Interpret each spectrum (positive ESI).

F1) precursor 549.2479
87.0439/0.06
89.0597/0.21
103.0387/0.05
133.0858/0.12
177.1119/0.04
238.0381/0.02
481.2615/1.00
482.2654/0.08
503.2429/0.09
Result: Fragments with one fitting formula: 103.0387 C4H7O3+, 89.0597 C4H9O2+, 87.0439 C4H7O2+. Possible markers: 89.0597 (polyethylene glycol unit). Ranked ion formulas (unconfirmed): C27H42NaO8S+ (100% of fragment height). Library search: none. RT = 164 s

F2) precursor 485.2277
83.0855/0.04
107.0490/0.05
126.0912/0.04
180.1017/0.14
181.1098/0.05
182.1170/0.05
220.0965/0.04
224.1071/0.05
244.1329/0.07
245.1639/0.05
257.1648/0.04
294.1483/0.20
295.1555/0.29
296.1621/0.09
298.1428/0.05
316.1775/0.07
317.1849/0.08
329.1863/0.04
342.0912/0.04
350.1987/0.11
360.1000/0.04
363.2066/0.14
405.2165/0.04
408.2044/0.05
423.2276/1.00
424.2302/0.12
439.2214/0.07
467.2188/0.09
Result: Ranked ion formulas (unconfirmed): C26H33N2O7+ (95% of fragment height); C27H37N2O2S2+ (100% of fragment height). If right, neutral C26H32N2O7, [M+H]+. Assuming C26H33N2O7+: main product ions: 467.2188 C26H31N2O6+, 439.2214 C25H31N2O5+, 423.2276 C25H31N2O4+, 405.2165 C25H29N2O3+, 363.2066 C23H27N2O2+, 329.1863 C19H25N2O3+, 317.1849 C18H25N2O3+, 298.1428 C18H20NO3+, 295.1555 C16H23O5+, 294.1483 C19H20NO2+, 245.1639 C15H21N2O+, 244.1329 C15H18NO2+, 224.1071 C15H14NO+, 182.1170 C10H16NO2+, 180.1017 C10H14NO2+, 107.0490 C7H7O+. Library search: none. RT = 165 s

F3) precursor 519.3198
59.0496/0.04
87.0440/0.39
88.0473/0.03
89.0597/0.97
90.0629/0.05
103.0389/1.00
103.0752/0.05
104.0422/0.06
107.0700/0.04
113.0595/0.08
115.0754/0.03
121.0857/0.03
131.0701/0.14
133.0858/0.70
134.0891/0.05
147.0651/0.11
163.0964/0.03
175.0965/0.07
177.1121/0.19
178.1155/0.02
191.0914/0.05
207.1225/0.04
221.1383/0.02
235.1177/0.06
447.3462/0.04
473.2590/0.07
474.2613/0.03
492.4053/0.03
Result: Fragments with one fitting formula: 103.0389 C4H7O3+, 89.0597 C4H9O2+, 87.0440 C4H7O2+. Possible markers: 89.0597 (polyethylene glycol unit). Formula: undetermined. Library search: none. RT = 165 s

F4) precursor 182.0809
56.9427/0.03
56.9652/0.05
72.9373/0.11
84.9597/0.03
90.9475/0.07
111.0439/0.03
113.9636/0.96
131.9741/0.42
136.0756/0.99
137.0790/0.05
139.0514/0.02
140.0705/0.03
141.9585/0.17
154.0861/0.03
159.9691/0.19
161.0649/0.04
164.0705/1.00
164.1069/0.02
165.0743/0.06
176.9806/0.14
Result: Best ion formula, uncertain: C9H12NO3+. Some main peaks are unassigned, so the spectrum may be mixed. RT = 166 s

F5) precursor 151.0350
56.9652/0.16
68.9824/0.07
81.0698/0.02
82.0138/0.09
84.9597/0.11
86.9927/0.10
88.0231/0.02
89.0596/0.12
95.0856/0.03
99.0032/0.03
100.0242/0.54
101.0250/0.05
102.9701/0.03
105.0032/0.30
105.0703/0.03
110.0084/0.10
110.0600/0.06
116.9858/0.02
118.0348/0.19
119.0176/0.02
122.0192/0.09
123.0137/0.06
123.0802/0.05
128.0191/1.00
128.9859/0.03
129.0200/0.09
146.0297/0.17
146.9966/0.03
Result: Likely magnesium adduct ion: MgC5H7N2O2+. A better scan would help confirm this. Confidence 0.77. RT = 166 s

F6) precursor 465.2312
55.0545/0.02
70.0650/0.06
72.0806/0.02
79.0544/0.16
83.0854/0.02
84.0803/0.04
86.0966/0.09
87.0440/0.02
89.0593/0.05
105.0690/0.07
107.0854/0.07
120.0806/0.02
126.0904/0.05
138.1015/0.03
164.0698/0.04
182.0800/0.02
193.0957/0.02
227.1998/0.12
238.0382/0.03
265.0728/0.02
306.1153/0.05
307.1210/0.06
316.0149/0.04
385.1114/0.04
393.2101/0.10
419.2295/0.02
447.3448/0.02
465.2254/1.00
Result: Fragments with one fitting formula: 120.0806 C8H10N+, 107.0854 C8H11+, 105.0690 C8H9+, 89.0593 C4H9O2+, 87.0440 C4H7O2+, 86.0966 C5H12N+, 84.0803 C5H10N+, 83.0854 C6H11+, 79.0544 C6H7+, 72.0806 C4H10N+, 70.0650 C4H8N+, 55.0545 C4H7+. Possible markers: 89.0593 (polyethylene glycol unit), 86.0966 (leucine or isoleucine immonium), 84.0803 (lysine or pipecolate immonium). Formula: undetermined. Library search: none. RT = 166 s

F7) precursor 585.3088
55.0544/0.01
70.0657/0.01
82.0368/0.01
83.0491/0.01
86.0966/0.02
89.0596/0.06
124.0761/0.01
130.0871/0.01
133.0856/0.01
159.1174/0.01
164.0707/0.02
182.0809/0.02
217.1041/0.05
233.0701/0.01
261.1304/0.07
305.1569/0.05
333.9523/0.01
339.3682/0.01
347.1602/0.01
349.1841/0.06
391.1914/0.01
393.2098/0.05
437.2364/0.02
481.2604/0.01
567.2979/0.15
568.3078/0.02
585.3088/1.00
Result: Losses from the precursor: H2O to 567.2979. Fragments with one fitting formula: 159.1174 C12H15+, 130.0871 C6H12NO2+, 124.0761 C7H10NO+, 89.0596 C4H9O2+, 86.0966 C5H12N+, 70.0657 C4H8N+, 55.0544 C4H7+. Possible markers: 89.0596 (polyethylene glycol unit). Formula: undetermined. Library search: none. RT = 167 s

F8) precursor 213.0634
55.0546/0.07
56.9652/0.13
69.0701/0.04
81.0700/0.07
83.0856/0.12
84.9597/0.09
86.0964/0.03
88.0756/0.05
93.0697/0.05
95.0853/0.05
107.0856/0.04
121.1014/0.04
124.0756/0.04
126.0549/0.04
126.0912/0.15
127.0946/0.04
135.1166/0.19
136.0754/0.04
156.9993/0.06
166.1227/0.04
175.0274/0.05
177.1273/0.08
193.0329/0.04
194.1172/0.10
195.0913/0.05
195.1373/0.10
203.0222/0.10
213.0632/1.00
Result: Fragments with one fitting formula: 93.0697 C7H9+, 88.0756 C4H10NO+, 81.0700 C6H9+, 55.0546 C4H7+. Formula: undetermined. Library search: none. RT = 167 s

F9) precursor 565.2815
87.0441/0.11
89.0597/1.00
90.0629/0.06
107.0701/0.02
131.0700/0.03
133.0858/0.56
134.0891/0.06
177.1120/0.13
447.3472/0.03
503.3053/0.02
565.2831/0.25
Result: Ion C24H46NaO13+, likely [M+Na]+ of C24H46O13; structure open. This ion alone may not settle the call. Confidence 0.82. RT = 168 s.
Peaks: 87.0441 C4H7O2+; 89.0597 C4H9O2+; 177.1120 C8H17O4+; 565.2831 C24H46NaO13+ (precursor)

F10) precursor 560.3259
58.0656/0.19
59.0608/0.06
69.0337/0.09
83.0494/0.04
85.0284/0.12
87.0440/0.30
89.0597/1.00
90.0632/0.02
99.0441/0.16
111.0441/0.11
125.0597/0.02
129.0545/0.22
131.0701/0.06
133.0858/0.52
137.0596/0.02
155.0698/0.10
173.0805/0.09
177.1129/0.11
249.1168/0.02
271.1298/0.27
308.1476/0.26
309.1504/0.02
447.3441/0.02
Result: Best ion formula, uncertain: C24H50NO13+. Confidence 0.88. RT = 168 s.
Peaks: 69.0337 C4H5O+; 85.0284 C4H5O2+; 87.0440 C4H7O2+; 89.0597 C4H9O2+; 99.0441 C5H7O2+; 111.0441 C6H7O2+; 129.0545 C6H9O3+; 131.0701 C6H11O3+; 155.0698 C8H11O3+; 173.0805 C8H13O4+; 177.1129 C8H17O4+; 308.1476 C16H22NO5+

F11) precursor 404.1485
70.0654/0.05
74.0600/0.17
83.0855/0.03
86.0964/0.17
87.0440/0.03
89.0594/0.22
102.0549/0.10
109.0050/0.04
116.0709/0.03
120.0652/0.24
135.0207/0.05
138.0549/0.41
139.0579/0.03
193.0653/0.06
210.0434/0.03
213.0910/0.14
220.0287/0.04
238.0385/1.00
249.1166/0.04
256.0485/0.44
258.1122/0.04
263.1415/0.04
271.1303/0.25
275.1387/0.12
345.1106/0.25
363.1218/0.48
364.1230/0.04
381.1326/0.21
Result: Fragments with one fitting formula: 120.0652 C4H10NO3+, 102.0549 C4H8NO2+, 89.0594 C4H9O2+, 86.0964 C5H12N+, 74.0600 C3H8NO+. Possible markers: 89.0594 (polyethylene glycol unit), 86.0964 (leucine or isoleucine immonium). Ranked ion formulas (unconfirmed): C16H26N3O7S+ (90% of fragment height). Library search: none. RT = 168 s

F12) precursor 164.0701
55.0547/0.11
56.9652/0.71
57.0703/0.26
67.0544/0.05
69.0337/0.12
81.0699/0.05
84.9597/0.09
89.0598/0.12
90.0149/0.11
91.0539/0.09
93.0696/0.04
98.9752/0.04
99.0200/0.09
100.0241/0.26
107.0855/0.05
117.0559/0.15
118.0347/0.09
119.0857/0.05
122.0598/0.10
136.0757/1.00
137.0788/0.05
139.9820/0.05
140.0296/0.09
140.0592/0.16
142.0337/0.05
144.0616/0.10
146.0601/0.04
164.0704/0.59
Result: Composition C9H10NO2+; not identified further. RT = 169 s

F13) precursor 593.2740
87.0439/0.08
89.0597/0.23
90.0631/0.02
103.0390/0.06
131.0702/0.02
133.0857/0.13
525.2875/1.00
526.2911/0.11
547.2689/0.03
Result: Fragments with one fitting formula: 103.0390 C4H7O3+, 89.0597 C4H9O2+, 87.0439 C4H7O2+. Possible markers: 89.0597 (polyethylene glycol unit). Ranked ion formulas (unconfirmed): C31H45O9S+ (96% of fragment height). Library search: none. RT = 171 s

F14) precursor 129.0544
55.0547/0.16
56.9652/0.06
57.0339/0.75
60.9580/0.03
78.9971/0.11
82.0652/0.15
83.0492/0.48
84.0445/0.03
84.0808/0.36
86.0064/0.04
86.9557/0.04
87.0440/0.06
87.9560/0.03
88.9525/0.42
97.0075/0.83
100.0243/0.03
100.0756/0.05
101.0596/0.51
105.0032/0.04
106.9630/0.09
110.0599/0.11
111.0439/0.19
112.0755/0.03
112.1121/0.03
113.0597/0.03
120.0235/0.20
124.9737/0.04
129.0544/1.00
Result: Losses from the precursor: H2O to 111.0439, CO to 101.0596, CH2O2 to 83.0492, C2H2O3 to 55.0547. Fragments with one fitting formula: 87.0440 C4H7O2+, 57.0339 C3H5O+, 55.0547 C4H7+. Formula: undetermined. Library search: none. RT = 171 s

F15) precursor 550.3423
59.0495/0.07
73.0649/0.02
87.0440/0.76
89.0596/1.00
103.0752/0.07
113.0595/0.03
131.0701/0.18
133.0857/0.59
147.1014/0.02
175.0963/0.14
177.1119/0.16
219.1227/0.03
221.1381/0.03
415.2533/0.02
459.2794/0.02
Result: Ion C23H52NO13+, likely [M+NH4]+ of C23H48O13; structure open. Confidence 0.88. RT = 172 s.
Peaks: 59.0495 C3H7O+; 87.0440 C4H7O2+; 89.0596 C4H9O2+; 103.0752 C5H11O2+; 131.0701 C6H11O3+; 175.0963 C8H15O4+; 177.1119 C8H17O4+

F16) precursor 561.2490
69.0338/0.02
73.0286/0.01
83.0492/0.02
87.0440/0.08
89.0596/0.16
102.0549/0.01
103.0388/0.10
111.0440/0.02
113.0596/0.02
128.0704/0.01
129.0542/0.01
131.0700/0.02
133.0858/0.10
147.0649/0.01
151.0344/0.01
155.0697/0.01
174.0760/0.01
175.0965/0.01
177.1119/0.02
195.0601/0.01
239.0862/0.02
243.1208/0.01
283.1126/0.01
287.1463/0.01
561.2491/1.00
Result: Fragments with one fitting formula: 103.0388 C4H7O3+, 102.0549 C4H8NO2+, 89.0596 C4H9O2+, 87.0440 C4H7O2+, 69.0338 C4H5O+. Possible markers: 89.0596 (polyethylene glycol unit). Ranked ion formulas (unconfirmed): C21H41N2O15+ (100% of fragment height). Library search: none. RT = 172 s

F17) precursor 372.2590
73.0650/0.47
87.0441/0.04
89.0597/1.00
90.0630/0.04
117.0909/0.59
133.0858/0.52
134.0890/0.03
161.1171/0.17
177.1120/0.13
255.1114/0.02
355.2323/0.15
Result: Likely CCOCCOCCOCCOCCOCCOCCOCCO (C16H34O8, [M+NH4]+). Class: Organooxygen compounds. Confidence 0.73. RT = 173 s.
Possible structures for C16H34O8 [M+NH4]+ (probability): CCOCCOCCOCCOCCOCCOCCOCCO, p=0.73; something else, p=0.27
Peaks: 73.0650 C4H9O+ (piece *CCOCC); 87.0441 C4H7O2+; 89.0597 C4H9O2+; 117.0909 C6H13O2+ (piece *CCOCCOCC); 161.1171 C8H17O3+ (piece *CCOCCOCCOCC); 177.1120 C8H17O4+; 355.2323 C16H35O8+ (loss of NH3)

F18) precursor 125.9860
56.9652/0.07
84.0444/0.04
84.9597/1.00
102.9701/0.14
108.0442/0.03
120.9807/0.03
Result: Likely calcium adduct ion: CaC3H4NO2+. Confidence 0.65. RT = 174 s

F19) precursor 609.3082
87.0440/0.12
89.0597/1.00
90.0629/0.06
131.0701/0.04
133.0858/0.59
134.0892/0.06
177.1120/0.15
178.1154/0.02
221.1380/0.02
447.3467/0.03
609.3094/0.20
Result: Ion C26H50NaO14+, likely [M+Na]+ of C26H50O14; structure open. This ion alone may not settle the call. Confidence 0.79. RT = 174 s.
Peaks: 87.0440 C4H7O2+; 89.0597 C4H9O2+; 177.1120 C8H17O4+; 609.3094 C26H50NaO14+ (precursor)

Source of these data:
Sample origin: Homo sapiens
Instrument: Q Exactive
Study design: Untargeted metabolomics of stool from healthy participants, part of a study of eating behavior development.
Clinical group: healthy
Material: stool
Method: C18 RP-UHPLC, Q Exactive, positive mode
Extract: ethanol-water (9:1)
Dataset: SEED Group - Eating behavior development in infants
